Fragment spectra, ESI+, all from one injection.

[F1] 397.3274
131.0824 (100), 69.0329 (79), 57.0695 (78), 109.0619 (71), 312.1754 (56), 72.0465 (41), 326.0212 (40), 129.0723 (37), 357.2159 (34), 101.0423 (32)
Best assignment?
Small ions: 57.0695 C4H9+. Formula: undetermined. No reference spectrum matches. Elutes at 14.8 min.

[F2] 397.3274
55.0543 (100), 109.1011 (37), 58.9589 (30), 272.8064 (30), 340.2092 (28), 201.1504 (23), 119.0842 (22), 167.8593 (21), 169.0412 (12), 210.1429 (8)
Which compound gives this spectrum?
Small ions: 109.1011 C8H13+, 55.0543 C4H7+. Formula: undetermined. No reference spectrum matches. Elutes at 14.8 min.

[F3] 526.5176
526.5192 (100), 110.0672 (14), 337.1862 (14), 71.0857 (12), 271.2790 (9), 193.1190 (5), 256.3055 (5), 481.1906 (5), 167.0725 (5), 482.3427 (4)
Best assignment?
The ion is C33H68NO3+. A better scan would help confirm this. Elutes at 14.8 min.

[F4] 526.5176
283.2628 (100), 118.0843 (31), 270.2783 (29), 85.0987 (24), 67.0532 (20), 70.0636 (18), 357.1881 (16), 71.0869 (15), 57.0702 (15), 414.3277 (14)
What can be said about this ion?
Tentative composition C33H68NO3+. Confidence 0.61. Elutes at 14.8 min.
Peaks: 57.0702 C4H9+; 67.0532 C5H7+; 270.2783 C17H36NO+; 283.2628 C18H35O2+

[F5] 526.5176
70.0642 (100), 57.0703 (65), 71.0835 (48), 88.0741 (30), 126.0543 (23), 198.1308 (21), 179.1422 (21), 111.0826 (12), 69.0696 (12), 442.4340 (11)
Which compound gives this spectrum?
Tentative composition C33H68NO3+. Confidence 0.64. Elutes at 14.8 min.
Peaks: 57.0703 C4H9+; 69.0696 C5H9+; 70.0642 C4H8N+; 179.1422 C12H19O+

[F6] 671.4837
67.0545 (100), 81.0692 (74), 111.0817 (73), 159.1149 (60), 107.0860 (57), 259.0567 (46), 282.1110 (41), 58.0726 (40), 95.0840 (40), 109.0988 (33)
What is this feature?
Small ions: 107.0860 C8H11+, 81.0692 C6H9+, 67.0545 C5H7+. Formula: undetermined. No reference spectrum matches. Elutes at 14.9 min.

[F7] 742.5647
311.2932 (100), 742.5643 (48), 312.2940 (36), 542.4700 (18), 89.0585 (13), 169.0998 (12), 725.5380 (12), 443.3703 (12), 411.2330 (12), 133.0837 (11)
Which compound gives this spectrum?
Ion C38H80NO12+, likely [M+NH4]+ of C38H76O12; structure open. A better scan would help confirm this. Confidence 0.89. Elutes at 14.9 min.
Chance of each structure for C38H76O12 [M+NH4]+: CCCCCCCCCCCCCCCCCC(=O)OCCOCCOCCOCCOCCOCCOCCOCCOCCOCCO (0.40); other (0.60)
Peaks: 311.2932 C20H39O2+; 725.5380 C38H77O12+; 742.5643 C38H80NO12+ (precursor)

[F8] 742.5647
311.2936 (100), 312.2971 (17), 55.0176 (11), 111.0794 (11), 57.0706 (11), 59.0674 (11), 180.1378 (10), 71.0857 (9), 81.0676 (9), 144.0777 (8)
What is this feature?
Tentatively CCCCCCCCCCCCCCCCCC(=O)OCCOCCOCCOCCOCCOCCOCCOCCOCCOCCO or a related isomer (C38H76O12, [M+NH4]+). A better scan would help confirm this. Confidence 0.57. Elutes at 14.9 min.
Chance of each structure for C38H76O12 [M+NH4]+: CCCCCCCCCCCCCCCCCC(=O)OCCOCCOCCOCCOCCOCCOCCOCCOCCOCCO (0.57); other (0.43)
Peaks: 55.0176 C3H3O+; 57.0706 C4H9+; 71.0857 C5H11+; 111.0794 C7H11O+; 180.1378 C11H18NO+; 311.2936 C20H39O2+

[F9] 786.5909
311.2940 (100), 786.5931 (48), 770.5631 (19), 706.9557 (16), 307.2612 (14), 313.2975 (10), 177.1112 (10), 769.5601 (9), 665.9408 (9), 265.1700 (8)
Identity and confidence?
Tentative composition C40H84NO13+. Confidence 0.54. Elutes at 14.9 min.
Peaks: 177.1112 C8H17O4+; 307.2612 C20H35O2+; 311.2940 C20H39O2+; 770.5631 C39H80NO13+; 786.5931 C40H84NO13+ (precursor)

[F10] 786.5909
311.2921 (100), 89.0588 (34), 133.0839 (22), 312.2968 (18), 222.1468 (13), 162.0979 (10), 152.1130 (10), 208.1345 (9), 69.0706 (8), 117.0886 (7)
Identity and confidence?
Small ions: 89.0588 C4H9O2+, 69.0706 C5H9+. Often a marker: 89.0588 (polyethylene glycol unit); isomers are possible. Formula: undetermined. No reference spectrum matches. Elutes at 14.9 min.

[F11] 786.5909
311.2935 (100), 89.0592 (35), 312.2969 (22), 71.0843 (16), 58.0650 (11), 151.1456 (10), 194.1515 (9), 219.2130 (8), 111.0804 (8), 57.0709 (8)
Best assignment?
Small ions: 89.0592 C4H9O2+, 58.0650 C3H8N+. Often a marker: 89.0592 (polyethylene glycol unit); isomers are possible. Formula: undetermined. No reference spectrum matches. Elutes at 14.9 min.

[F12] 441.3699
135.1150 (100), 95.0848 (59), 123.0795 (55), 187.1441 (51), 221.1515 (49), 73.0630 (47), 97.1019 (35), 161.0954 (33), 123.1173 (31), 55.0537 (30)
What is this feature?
Tentative composition C30H49O2+. The call may need more than this one scan. Much of the strong signal is not assigned to this ion. Elutes at 14.9 min.

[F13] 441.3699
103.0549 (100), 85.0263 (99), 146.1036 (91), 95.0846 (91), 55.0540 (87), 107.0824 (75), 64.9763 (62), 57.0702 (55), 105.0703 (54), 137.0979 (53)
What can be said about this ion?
Tentative composition C30H49O2+. The call may need more than this one scan. Much of the strong signal is not assigned to this ion. Elutes at 14.9 min.

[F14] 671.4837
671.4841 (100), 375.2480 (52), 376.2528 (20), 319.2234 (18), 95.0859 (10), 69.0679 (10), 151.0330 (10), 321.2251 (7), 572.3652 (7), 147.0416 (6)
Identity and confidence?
Tentative composition C39H68NaO7+. Confidence 0.54. Elutes at 14.9 min.
Peaks: 95.0859 C7H11+; 147.0416 C7H8NaO2+; 319.2234 C18H32NaO3+; 321.2251 C16H33O6+; 375.2480 C21H36NaO4+; 572.3652 C32H53NaO7+•; 671.4841 C39H68NaO7+ (precursor)

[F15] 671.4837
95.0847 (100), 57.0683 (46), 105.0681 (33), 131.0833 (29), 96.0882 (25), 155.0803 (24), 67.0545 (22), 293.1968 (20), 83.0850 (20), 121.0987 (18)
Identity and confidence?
Small ions: 95.0847 C7H11+, 83.0850 C6H11+, 67.0545 C5H7+. Formula: undetermined. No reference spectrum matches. Elutes at 14.9 min.

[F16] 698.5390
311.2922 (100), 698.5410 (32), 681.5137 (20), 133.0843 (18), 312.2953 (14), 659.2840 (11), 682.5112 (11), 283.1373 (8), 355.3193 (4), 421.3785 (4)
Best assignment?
Tentatively CCCCCCCCCCCCCCCCCC(=O)OCCOCCOCCOCCOCCOCCOCCOCCOCCO or a related isomer (C36H72O11, [M+NH4]+). Likely class: Fatty Acyls. Confidence 0.67. Elutes at 14.9 min.
Chance of each structure for C36H72O11 [M+NH4]+: CCCCCCCCCCCCCCCCCC(=O)OCCOCCOCCOCCOCCOCCOCCOCCOCCO (0.67); other (0.33)
Peaks: 283.1373 C11H23O8+; 311.2922 C20H39O2+; 355.3193 C22H43O3+; 681.5137 C36H73O11+; 682.5112 C35H72NO11+; 698.5410 C36H76NO11+ (precursor)

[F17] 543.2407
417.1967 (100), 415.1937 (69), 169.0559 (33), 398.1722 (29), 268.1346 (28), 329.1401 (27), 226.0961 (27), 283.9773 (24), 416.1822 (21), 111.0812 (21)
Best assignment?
Small ions: 111.0812 C7H11O+. Formula: undetermined. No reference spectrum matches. Elutes at 14.9 min.

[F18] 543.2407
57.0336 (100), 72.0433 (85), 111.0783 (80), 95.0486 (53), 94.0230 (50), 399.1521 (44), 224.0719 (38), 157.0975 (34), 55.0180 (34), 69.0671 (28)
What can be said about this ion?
Small ions: 72.0433 C3H6NO+, 57.0336 C3H5O+, 55.0180 C3H3O+. Formula: undetermined. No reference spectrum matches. Elutes at 14.9 min.

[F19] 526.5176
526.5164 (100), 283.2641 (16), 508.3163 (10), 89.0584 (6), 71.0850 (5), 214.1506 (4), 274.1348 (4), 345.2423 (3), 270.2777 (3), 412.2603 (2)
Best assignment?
Tentative composition C33H68NO3+. A better scan would help confirm this. Elutes at 14.9 min.

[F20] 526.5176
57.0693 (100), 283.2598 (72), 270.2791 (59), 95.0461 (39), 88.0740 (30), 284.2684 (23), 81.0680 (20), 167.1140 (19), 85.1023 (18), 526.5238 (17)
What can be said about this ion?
Tentative composition C33H68NO3+. Elutes at 14.9 min.

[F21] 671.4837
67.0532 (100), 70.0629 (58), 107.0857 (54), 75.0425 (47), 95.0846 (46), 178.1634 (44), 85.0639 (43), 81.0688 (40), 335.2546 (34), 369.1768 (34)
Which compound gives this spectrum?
Small ions: 107.0857 C8H11+, 95.0846 C7H11+. Formula: undetermined. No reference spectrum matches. Elutes at 14.9 min.

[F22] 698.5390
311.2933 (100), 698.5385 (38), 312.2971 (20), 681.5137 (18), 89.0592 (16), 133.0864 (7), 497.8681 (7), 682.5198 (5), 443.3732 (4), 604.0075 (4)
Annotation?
Tentatively CCCCCCCCCCCCCCCCCC(=O)OCCOCCOCCOCCOCCOCCOCCOCCOCCO or a related isomer (C36H72O11, [M+NH4]+). Confidence 0.67. Elutes at 14.9 min.
Chance of each structure for C36H72O11 [M+NH4]+: CCCCCCCCCCCCCCCCCC(=O)OCCOCCOCCOCCOCCOCCOCCOCCOCCO (0.67); other (0.33)
Peaks: 89.0592 C4H9O2+; 133.0864 C6H13O3+; 311.2933 C20H39O2+; 681.5137 C36H73O11+; 698.5385 C36H76NO11+ (precursor)

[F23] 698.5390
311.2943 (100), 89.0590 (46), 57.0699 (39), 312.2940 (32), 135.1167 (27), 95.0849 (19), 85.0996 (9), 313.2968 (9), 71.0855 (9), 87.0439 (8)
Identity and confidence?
Ion C36H76NO11+, likely [M+NH4]+ of C36H72O11; structure open. Confidence 0.74. Elutes at 14.9 min.
Chance of each structure for C36H72O11 [M+NH4]+: CCCCCCCCCCCCCCCCCC(=O)OCCOCCOCCOCCOCCOCCOCCOCCOCCO (0.38); other (0.62)
Peaks: 57.0699 C4H9+; 71.0855 C5H11+; 87.0439 C4H7O2+; 89.0590 C4H9O2+; 95.0849 C7H11+; 135.1167 C10H15+; 311.2943 C20H39O2+

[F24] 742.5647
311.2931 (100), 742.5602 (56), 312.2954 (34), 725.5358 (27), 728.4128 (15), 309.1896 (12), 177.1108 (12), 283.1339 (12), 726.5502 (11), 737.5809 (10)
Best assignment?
Mass differences fit NH3 to 725.5358. Formula: undetermined. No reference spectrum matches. Elutes at 14.9 min.

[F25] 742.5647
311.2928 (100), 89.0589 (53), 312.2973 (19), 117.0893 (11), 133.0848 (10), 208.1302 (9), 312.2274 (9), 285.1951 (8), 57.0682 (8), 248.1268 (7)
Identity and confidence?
Tentatively CCCCCCCCCCCCCCCCCC(=O)OCCOCCOCCOCCOCCOCCOCCOCCOCCOCCO or a related isomer (C38H76O12, [M+NH4]+). A better scan would help confirm this. Confidence 0.54. Elutes at 14.9 min.
Chance of each structure for C38H76O12 [M+NH4]+: CCCCCCCCCCCCCCCCCC(=O)OCCOCCOCCOCCOCCOCCOCCOCCOCCOCCO (0.54); other (0.46)
Peaks: 89.0589 C4H9O2+; 133.0848 C6H13O3+; 248.1268 C14H18NO3+; 311.2928 C20H39O2+

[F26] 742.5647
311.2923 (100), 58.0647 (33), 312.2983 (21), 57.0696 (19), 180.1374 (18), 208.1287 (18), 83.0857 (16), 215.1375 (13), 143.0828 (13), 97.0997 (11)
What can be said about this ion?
The ion is C38H80NO12+. Likely class: Fatty Acyls. A better scan would help confirm this. Confidence 0.95. Elutes at 14.9 min.
Peaks: 57.0696 C4H9+; 83.0857 C6H11+; 180.1374 C11H18NO+; 311.2923 C20H39O2+

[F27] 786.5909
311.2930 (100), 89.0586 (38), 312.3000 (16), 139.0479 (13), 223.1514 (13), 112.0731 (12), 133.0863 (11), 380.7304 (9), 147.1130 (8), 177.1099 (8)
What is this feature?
Small ions: 133.0863 C6H13O3+, 89.0586 C4H9O2+. Often a marker: 89.0586 (polyethylene glycol unit); isomers are possible. Formula: undetermined. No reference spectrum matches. Elutes at 14.9 min.

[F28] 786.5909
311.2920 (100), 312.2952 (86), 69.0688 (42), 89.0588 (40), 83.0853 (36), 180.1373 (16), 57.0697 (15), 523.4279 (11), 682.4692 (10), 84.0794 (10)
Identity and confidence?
Small ions: 89.0588 C4H9O2+, 83.0853 C6H11+, 69.0688 C5H9+, 57.0697 C4H9+. Often a marker: 89.0588 (polyethylene glycol unit); isomers are possible. Formula: undetermined. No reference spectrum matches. Elutes at 14.9 min.

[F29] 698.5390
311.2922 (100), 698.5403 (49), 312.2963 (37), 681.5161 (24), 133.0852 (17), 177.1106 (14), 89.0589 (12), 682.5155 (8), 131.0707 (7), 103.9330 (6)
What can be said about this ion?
Tentatively CCCCCCCCCCCCCCCCCC(=O)OCCOCCOCCOCCOCCOCCOCCOCCOCCO or a related isomer (C36H72O11, [M+NH4]+). Confidence 0.67. Elutes at 14.9 min.
Chance of each structure for C36H72O11 [M+NH4]+: CCCCCCCCCCCCCCCCCC(=O)OCCOCCOCCOCCOCCOCCOCCOCCOCCO (0.67); other (0.33)
Peaks: 89.0589 C4H9O2+; 131.0707 C6H11O3+; 133.0852 C6H13O3+; 311.2922 C20H39O2+; 681.5161 C36H73O11+; 698.5403 C36H76NO11+ (precursor)

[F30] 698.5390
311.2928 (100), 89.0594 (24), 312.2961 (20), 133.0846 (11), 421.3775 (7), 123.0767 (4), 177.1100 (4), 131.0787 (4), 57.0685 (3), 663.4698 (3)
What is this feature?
Tentative composition C36H76NO11+. A better scan would help confirm this. Confidence 0.72. Elutes at 14.9 min.
Chance of each structure for C36H72O11 [M+NH4]+: CCCCCCCCCCCCCCCCCC(=O)OCCOCCOCCOCCOCCOCCOCCOCCOCCO (0.28); other (0.72)
Peaks: 89.0594 C4H9O2+; 311.2928 C20H39O2+

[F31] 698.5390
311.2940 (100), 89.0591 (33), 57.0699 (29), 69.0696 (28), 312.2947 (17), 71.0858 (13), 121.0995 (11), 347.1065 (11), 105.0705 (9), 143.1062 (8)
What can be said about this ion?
Tentatively CCCCCCCCCCCCCCCCCC(=O)OCCOCCOCCOCCOCCOCCOCCOCCOCCO or a related isomer (C36H72O11, [M+NH4]+). Confidence 0.67. Elutes at 14.9 min.
Chance of each structure for C36H72O11 [M+NH4]+: CCCCCCCCCCCCCCCCCC(=O)OCCOCCOCCOCCOCCOCCOCCOCCOCCO (0.67); other (0.33)
Peaks: 57.0699 C4H9+; 69.0696 C5H9+; 71.0858 C5H11+; 89.0591 C4H9O2+; 105.0705 C8H9+; 143.1062 C8H15O2+; 311.2940 C20H39O2+

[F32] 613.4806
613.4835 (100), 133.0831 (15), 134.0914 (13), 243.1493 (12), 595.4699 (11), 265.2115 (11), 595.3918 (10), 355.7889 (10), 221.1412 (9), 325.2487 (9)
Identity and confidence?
The ion is C39H65O5+. A better scan would help confirm this. Elutes at 14.9 min.

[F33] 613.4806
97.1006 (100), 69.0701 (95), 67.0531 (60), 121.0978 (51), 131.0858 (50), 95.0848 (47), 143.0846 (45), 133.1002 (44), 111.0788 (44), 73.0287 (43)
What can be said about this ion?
Tentative composition C39H65O5+. Elutes at 15.0 min.
Peaks: 67.0531 C5H7+; 69.0701 C5H9+; 73.0287 C3H5O2+; 95.0848 C7H11+; 97.1006 C7H13+; 131.0858 C10H11+; 133.1002 C10H13+; 143.0846 C11H11+

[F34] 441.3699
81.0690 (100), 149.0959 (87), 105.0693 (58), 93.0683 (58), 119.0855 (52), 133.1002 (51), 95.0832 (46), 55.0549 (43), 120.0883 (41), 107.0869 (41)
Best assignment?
Tentative composition C30H49O2+. Confidence 0.66. Elutes at 15.0 min.
Peaks: 55.0549 C4H7+; 81.0690 C6H9+; 105.0693 C8H9+; 119.0855 C9H11+; 133.1002 C10H13+; 149.0959 C10H13O+

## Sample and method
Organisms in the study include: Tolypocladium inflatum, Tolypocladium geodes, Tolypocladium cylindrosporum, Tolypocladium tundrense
Mass spectrometer: 6545 Q-TOF LC/MS
Preparation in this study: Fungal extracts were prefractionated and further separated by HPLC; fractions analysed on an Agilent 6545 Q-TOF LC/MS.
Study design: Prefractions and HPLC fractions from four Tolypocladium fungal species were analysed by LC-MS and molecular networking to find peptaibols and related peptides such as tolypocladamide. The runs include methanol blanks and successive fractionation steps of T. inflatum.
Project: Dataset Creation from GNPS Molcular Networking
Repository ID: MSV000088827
